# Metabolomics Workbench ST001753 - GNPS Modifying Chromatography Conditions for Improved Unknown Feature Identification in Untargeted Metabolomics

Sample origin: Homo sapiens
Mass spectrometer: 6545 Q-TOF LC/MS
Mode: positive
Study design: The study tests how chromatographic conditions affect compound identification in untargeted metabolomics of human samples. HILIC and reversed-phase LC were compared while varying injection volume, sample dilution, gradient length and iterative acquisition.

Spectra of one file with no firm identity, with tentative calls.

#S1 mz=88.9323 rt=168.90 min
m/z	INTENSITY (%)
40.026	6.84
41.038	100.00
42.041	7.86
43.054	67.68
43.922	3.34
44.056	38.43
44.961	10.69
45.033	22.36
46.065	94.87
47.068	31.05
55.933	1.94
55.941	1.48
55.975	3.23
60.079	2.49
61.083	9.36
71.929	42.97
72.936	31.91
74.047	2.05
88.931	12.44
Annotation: Reads as iron adduct ion (FeHO2+).

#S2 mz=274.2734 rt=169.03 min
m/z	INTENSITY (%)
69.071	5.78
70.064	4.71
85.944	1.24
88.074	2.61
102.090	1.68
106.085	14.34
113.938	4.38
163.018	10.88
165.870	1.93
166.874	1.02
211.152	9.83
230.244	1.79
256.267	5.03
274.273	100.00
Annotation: Ion C16H36NO2+, likely [M+H]+ of C16H35NO2; structure open.

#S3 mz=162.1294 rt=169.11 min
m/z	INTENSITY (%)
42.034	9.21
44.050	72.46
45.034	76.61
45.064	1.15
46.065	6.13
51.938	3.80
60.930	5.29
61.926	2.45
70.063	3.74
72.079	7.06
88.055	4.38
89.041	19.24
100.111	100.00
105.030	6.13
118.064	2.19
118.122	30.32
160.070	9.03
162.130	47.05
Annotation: Small ions: 100.111 C6H14N+, 46.065 C2H8N+, 44.050 C2H6N+, 42.034 C2H4N+. No formula scored well. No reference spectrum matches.

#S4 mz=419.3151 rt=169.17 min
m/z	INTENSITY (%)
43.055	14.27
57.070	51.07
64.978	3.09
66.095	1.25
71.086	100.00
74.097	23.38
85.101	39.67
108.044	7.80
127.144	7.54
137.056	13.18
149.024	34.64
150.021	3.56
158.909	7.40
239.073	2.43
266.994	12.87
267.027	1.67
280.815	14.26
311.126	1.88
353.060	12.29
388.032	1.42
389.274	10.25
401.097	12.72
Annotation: Tentatively Diisononyl phthalate, CC(C)CCCCCCOC(=O)c1ccccc1C(=O)OCCCCCCC(C)C or a related isomer (C26H42O4, [M+H]+). A better scan would help confirm this.
Possible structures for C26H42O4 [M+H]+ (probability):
Diisononyl phthalate, CC(C)CCCCCCOC(=O)c1ccccc1C(=O)OCCCCCCC(C)C: 0.54
Bis(3,5,5-trimethylhexyl) phthalate, CC(CCOC(=O)c1ccccc1C(=O)OCCC(C)CC(C)(C)C)CC(C)(C)C: 0.05
bis(2,4-dimethylheptyl) benzene-1,2-dicarboxylate, CCCC(C)CC(C)COC(=O)c1ccccc1C(=O)OCC(C)CC(C)CCC: 0.03
other: 0.38
Peaks:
85.101 C6H13+
71.086 C5H11+
57.070 C4H9+
43.055 C3H7+

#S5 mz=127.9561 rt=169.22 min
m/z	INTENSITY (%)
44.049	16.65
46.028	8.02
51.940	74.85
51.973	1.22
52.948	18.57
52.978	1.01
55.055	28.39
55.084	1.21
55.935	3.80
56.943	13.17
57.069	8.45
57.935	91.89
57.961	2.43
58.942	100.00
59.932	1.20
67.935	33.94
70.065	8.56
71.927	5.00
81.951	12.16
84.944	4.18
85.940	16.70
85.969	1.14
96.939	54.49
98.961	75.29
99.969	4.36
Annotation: Reads as inorganic or metal-containing ion.

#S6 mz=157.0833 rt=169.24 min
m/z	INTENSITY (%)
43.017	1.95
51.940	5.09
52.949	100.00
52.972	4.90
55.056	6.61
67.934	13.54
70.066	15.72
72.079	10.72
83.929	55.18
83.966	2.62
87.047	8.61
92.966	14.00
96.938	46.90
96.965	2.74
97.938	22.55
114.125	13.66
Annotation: Reads as inorganic or metal-containing ion.

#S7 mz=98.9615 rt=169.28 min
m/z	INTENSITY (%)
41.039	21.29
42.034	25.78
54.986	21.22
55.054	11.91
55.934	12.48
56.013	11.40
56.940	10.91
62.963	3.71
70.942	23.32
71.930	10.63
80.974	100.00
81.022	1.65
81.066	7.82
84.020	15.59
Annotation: Reads as inorganic or metal-containing ion.

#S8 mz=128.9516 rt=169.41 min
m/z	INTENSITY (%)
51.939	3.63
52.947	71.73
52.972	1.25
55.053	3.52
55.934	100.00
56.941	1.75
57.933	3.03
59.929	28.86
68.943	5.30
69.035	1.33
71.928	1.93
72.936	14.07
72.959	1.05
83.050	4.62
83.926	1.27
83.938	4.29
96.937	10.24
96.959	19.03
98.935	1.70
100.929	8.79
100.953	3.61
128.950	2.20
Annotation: Reads as inorganic or metal-containing ion.

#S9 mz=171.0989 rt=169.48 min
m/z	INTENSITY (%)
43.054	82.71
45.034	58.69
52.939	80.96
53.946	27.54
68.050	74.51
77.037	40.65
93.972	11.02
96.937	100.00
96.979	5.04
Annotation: Small ions: 45.034 C2H5O+, 43.054 C3H7+. No formula scored well. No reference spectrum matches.

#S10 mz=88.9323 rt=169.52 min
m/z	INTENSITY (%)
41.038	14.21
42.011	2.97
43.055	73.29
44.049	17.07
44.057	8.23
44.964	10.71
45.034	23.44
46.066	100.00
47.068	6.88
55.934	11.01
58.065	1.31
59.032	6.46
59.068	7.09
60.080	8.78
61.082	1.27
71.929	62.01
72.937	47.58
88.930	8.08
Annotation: Reads as iron adduct ion (FeHO2+).

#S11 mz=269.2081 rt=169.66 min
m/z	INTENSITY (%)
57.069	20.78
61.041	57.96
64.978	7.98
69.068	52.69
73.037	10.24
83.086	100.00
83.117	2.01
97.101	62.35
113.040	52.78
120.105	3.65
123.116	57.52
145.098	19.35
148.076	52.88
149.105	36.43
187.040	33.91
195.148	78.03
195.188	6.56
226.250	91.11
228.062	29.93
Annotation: Best ion formula, uncertain: C14H30NaO3+. Some main peaks are unassigned, so the spectrum may be mixed.

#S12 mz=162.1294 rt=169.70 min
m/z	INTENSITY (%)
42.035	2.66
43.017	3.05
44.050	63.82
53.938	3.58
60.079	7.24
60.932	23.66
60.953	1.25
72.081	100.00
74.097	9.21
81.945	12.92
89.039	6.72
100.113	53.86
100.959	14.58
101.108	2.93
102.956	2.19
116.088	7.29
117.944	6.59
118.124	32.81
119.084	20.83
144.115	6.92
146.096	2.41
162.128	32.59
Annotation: Small ions: 89.039 C7H5+, 44.050 C2H6N+. No formula scored well. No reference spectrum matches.

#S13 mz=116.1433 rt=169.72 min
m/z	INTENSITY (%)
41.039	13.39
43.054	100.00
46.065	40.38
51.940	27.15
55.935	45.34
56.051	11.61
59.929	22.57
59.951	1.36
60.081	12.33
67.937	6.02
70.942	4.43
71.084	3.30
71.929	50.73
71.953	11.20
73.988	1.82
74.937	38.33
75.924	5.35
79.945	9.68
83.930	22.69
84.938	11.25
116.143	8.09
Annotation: Ion C7H18N+, likely [M+H]+ of C7H17N; structure open. Some main peaks are unassigned, so the spectrum may be mixed.

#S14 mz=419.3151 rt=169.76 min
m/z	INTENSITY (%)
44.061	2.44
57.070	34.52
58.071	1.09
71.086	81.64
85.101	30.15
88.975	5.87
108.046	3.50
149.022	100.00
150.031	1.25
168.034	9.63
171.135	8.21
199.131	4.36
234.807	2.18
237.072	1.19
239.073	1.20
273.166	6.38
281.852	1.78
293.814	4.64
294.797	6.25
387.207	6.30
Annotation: Tentative formulas, best first: C26H43O4+ (score 0.73, explains 54%). Top candidate: [M+H]+ of C26H42O4. If C26H43O4+: assigned ions: 149.022 C8H5O3+, 85.101 C6H13+, 71.086 C5H11+, 57.070 C4H9+. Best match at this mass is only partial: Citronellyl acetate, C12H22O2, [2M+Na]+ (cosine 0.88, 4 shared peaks).

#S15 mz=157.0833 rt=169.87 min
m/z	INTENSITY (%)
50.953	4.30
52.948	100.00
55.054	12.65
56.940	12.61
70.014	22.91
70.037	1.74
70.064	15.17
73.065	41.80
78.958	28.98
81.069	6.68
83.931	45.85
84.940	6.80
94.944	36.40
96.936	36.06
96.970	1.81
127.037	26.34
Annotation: Reads as inorganic or metal-containing ion. A better scan would help confirm this.

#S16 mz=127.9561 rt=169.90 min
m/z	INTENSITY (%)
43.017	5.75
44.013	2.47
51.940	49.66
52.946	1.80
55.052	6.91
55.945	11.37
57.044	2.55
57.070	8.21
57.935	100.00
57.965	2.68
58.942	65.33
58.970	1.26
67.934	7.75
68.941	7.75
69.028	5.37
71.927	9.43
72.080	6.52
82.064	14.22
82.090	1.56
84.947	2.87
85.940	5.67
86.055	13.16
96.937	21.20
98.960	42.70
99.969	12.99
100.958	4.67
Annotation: Reads as inorganic or metal-containing ion.
